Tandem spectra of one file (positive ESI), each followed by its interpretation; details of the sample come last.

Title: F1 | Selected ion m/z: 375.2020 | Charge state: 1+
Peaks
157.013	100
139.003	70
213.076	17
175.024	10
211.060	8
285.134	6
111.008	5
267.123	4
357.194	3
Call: Fragments with one fitting formula: 157.013 C6H5O5+, 111.008 C5H3O3+. Formula: undetermined. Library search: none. RT 496 s.

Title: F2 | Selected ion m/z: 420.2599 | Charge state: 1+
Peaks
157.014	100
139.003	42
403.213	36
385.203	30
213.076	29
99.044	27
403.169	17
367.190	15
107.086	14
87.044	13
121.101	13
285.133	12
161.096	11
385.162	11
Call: Fragments with one fitting formula: 157.014 C6H5O5+, 121.101 C9H13+, 107.086 C8H11+, 99.044 C5H7O2+, 87.044 C4H7O2+. Formula: undetermined. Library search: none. RT 495 s.

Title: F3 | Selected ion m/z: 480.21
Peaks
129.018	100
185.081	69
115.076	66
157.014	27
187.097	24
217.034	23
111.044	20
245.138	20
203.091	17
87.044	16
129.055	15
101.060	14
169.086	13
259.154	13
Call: Fragments with one fitting formula: 157.014 C6H5O5+, 129.055 C6H9O3+, 129.018 C5H5O4+, 115.076 C6H11O2+, 111.044 C6H7O2+, 101.060 C5H9O2+, 87.044 C4H7O2+. Formula: undetermined. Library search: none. RT 461 s.

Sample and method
Source given for the study: environmental samples
MS platform: Q Exactive
Run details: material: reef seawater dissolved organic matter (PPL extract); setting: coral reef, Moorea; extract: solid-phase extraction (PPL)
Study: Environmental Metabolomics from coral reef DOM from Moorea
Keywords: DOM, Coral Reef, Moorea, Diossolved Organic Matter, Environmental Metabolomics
